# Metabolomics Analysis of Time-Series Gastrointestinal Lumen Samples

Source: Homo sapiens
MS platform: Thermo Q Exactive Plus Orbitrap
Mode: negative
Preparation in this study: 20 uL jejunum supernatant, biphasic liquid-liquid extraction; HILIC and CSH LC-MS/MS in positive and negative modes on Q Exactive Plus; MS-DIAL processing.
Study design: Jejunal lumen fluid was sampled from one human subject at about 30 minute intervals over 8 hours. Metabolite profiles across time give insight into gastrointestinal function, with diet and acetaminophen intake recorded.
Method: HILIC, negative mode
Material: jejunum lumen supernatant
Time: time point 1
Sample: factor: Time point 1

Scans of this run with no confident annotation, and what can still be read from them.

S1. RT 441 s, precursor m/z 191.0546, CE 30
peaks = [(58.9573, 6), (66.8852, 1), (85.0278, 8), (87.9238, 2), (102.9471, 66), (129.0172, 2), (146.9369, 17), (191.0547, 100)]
Best ion formula, uncertain: C7H11O6-. A better scan would help confirm this. The spectrum may be mixed.

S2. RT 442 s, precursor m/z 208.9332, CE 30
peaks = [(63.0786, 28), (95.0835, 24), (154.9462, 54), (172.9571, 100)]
Reads as inorganic or metal-containing ion. Confidence 0.65.

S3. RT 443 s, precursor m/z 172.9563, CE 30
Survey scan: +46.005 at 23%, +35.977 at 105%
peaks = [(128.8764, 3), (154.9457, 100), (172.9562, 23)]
Reads as inorganic or metal-containing ion. A better scan would help confirm this. Confidence 0.78.

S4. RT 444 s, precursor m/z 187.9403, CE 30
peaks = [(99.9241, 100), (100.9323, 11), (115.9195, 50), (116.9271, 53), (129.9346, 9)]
Reads as inorganic or metal-containing ion. Confidence 0.80.

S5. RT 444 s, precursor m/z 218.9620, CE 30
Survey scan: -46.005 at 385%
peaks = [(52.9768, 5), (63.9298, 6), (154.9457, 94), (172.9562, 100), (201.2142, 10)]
Mass differences fit CH2O2 to 172.9562, CH2O2 + H2O to 154.9457. Ranked ion formulas (unconfirmed): C6H4ClN2O3S- 0.19. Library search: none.

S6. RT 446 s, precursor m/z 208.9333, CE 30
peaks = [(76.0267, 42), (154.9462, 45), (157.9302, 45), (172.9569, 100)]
Reads as inorganic or metal-containing ion. Confidence 0.65.

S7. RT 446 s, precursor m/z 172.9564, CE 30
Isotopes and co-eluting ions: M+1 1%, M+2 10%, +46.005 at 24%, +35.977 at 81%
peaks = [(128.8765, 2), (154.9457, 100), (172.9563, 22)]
Reads as inorganic or metal-containing ion. A better scan would help confirm this. Confidence 0.78.

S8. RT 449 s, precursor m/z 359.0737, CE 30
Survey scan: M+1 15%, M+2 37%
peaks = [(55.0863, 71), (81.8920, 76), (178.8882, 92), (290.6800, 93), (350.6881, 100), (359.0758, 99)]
Reads as inorganic or metal-containing ion. Confidence 0.65.

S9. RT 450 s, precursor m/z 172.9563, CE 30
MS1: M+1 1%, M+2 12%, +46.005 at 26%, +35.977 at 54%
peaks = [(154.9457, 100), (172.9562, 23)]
Reads as inorganic or metal-containing ion. A better scan would help confirm this. Confidence 0.78.

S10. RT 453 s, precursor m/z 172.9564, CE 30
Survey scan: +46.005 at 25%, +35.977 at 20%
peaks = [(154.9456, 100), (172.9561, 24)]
Reads as inorganic or metal-containing ion. A better scan would help confirm this. Confidence 0.78.

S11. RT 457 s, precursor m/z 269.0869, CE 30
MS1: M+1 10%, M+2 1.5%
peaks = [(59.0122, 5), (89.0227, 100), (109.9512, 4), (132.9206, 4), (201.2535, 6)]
Best ion formula, uncertain: C9H17O9-. Confidence 0.85.
Ranked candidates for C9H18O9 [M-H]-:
  CC(O)C(=O)OC(O)C(O)C(O)C(O)C(O)CO (0.11)
  not listed (0.89)
Peaks:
  59.0122 C2H3O2-
  89.0227 C3H5O3-

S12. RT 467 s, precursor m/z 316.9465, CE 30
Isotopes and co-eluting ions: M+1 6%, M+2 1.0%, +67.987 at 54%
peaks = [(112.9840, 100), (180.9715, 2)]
Reads as salt cluster ion (C5H5O10Na4-). A better scan would help confirm this. Confidence 0.88.

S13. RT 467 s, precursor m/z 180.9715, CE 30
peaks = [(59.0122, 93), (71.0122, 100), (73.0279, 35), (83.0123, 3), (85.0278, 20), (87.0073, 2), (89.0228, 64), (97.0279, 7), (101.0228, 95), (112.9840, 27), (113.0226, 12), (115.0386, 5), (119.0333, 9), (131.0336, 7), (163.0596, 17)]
Reads as inorganic or metal-containing ion. A better scan would help confirm this. Confidence 0.76. The spectrum may be mixed.

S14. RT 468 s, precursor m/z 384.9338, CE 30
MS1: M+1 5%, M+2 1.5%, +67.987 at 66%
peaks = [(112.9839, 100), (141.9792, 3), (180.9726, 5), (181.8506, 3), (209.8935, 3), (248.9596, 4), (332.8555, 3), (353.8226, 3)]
Reads as salt cluster ion (C6O6F9Na2-). Confidence 0.96.

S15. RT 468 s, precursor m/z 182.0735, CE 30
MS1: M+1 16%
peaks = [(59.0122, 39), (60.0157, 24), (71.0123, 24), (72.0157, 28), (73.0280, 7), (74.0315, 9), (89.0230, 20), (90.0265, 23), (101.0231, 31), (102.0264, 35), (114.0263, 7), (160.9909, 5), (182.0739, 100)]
Best ion formula, uncertain: C6H13O6-. What was isolated is the M+1 isotope of that ion.

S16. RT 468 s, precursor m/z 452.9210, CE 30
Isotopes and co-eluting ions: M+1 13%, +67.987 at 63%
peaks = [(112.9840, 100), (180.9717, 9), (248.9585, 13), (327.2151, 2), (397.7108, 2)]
Reads as inorganic or metal-containing ion. Confidence 0.80.

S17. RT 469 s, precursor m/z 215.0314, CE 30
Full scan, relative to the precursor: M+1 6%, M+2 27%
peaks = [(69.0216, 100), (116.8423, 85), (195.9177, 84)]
Best ion formula, uncertain: C5H12O7P-.

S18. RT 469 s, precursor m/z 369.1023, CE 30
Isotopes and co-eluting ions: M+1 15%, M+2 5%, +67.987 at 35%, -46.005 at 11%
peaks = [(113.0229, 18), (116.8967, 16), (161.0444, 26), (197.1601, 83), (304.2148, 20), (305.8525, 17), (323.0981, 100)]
Best ion formula, uncertain: C13H21O12-.

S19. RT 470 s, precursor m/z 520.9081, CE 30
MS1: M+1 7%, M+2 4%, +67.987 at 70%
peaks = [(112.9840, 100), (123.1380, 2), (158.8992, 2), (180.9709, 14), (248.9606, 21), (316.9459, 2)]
Reads as inorganic or metal-containing ion. Confidence 0.80.

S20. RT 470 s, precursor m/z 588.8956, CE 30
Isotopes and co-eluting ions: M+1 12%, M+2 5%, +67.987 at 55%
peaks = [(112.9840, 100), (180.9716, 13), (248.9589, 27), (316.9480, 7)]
Reads as inorganic or metal-containing ion. Confidence 0.80.

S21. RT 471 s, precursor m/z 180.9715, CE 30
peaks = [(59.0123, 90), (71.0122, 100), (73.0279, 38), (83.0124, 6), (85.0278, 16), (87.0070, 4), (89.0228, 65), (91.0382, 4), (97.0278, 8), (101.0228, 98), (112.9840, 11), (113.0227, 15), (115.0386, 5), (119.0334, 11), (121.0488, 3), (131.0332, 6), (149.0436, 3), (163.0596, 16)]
Ranked ion formulas (unconfirmed): C4H6O4PS- 0.24. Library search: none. The spectrum may be mixed.

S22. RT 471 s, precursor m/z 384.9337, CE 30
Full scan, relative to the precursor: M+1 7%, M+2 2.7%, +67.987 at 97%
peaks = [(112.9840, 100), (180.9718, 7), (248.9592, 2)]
Reads as salt cluster ion (C6O6F9Na2-). Confidence 0.96.

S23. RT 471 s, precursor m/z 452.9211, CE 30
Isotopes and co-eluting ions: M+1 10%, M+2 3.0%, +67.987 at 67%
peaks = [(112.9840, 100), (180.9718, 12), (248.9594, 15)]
Reads as inorganic or metal-containing ion. Confidence 0.80.

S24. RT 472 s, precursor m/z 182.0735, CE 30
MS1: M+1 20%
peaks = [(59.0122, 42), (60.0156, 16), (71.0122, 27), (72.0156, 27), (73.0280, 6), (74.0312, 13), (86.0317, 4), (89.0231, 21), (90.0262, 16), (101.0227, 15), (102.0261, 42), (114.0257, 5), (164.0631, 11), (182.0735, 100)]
Best ion formula, uncertain: C6H13O6-. What was isolated is the M+1 isotope of that ion.

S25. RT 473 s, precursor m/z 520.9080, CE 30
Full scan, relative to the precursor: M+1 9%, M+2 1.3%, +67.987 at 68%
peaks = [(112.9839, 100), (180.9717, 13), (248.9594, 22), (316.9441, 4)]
Reads as inorganic or metal-containing ion. Confidence 0.80.
